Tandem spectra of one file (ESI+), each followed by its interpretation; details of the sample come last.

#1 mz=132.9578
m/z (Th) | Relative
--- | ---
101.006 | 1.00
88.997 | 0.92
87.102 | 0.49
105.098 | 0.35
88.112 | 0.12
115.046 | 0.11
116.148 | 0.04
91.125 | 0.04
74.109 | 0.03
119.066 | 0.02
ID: Likely inorganic or metal-containing ion. A better scan would help confirm this. (p = 0.69). Retention 9.2 min.

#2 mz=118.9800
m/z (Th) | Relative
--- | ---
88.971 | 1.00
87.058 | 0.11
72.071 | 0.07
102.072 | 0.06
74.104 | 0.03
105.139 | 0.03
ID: Likely inorganic or metal-containing ion. A better scan would help confirm this. (p = 0.78). Retention 9.1 min.

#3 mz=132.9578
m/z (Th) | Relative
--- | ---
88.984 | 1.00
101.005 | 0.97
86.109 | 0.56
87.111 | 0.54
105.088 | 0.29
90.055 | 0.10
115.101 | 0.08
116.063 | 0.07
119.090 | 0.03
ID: Likely inorganic or metal-containing ion. A better scan would help confirm this. (p = 0.68). Retention 9.1 min.

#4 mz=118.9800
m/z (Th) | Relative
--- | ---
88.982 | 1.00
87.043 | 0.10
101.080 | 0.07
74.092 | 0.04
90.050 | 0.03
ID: Likely inorganic or metal-containing ion. A better scan would help confirm this. (p = 0.78). Retention 9.1 min.

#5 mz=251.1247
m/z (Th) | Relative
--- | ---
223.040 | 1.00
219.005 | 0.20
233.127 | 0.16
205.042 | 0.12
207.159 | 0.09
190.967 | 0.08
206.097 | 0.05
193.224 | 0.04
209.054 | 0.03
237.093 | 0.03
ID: Ion formula C12H20NaO4+; adduct and structure open. This ion alone may not settle the call. Some main peaks are unassigned, so the spectrum may be mixed. Retention 9.1 min.

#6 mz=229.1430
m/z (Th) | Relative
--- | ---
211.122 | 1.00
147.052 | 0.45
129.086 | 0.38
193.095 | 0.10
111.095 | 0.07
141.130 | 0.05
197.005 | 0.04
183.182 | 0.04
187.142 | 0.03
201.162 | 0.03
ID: Tentative composition C12H21O4+. A better scan would help confirm this. Some main peaks are unassigned, so the spectrum may be mixed. Retention 9.1 min.

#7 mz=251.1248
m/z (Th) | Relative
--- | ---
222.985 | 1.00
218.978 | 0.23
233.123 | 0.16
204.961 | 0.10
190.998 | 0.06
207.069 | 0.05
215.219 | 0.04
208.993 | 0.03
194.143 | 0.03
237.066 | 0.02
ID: Tentative composition C12H20NaO4+. This ion alone may not settle the call. Some main peaks are unassigned, so the spectrum may be mixed. Retention 9.1 min.

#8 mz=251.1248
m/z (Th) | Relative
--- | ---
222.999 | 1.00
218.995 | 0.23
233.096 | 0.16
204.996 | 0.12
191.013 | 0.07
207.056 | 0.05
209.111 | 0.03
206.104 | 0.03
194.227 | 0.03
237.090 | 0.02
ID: Tentative composition C12H20NaO4+. This ion alone may not settle the call. Some main peaks are unassigned, so the spectrum may be mixed. Retention 9.1 min.

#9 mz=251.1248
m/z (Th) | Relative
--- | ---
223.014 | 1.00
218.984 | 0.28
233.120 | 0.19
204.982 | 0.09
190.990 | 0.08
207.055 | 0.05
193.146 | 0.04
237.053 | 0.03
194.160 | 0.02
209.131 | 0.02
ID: Ion formula C12H20NaO4+; adduct and structure open. This ion alone may not settle the call. Some main peaks are unassigned, so the spectrum may be mixed. Retention 9.2 min.

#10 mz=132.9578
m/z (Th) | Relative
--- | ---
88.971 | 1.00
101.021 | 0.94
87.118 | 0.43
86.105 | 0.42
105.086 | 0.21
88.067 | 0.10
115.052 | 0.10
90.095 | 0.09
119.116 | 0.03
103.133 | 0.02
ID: Likely inorganic or metal-containing ion. A better scan would help confirm this. (p = 0.68). Retention 9.2 min.

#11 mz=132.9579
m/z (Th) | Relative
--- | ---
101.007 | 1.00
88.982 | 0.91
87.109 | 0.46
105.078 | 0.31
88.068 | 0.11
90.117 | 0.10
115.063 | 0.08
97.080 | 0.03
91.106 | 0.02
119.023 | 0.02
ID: Likely inorganic or metal-containing ion. A better scan would help confirm this. (p = 0.70). Retention 9.1 min.

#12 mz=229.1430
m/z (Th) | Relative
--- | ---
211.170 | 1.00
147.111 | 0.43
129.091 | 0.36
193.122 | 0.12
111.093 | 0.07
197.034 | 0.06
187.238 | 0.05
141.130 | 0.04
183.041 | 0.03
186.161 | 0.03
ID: Tentative composition C12H21O4+. A better scan would help confirm this. Some main peaks are unassigned, so the spectrum may be mixed. Retention 9.2 min.

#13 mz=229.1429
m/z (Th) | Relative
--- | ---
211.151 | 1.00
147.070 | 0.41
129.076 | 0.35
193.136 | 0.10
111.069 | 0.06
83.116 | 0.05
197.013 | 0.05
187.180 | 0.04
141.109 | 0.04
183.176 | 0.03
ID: Ion formula C12H21O4+; adduct and structure open. A better scan would help confirm this. Some main peaks are unassigned, so the spectrum may be mixed. Retention 9.1 min.

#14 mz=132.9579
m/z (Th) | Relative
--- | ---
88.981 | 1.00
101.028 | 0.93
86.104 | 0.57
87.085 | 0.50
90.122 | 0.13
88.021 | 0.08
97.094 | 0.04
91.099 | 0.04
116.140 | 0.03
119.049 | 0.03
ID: Likely inorganic or metal-containing ion. A better scan would help confirm this. (p = 0.68). Retention 9.1 min.

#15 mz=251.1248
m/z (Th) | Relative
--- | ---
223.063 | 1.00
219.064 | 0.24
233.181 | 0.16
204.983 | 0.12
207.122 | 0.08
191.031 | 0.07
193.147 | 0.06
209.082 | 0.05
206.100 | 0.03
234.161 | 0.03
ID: Tentative composition C12H20NaO4+. This ion alone may not settle the call. Some main peaks are unassigned, so the spectrum may be mixed. Retention 9.1 min.

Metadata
Sample origin: Homo sapiens
Instrument: LTQ Orbitrap Velos (Thermo Scientific)
Sample metadata: material: maternal plasma
Title: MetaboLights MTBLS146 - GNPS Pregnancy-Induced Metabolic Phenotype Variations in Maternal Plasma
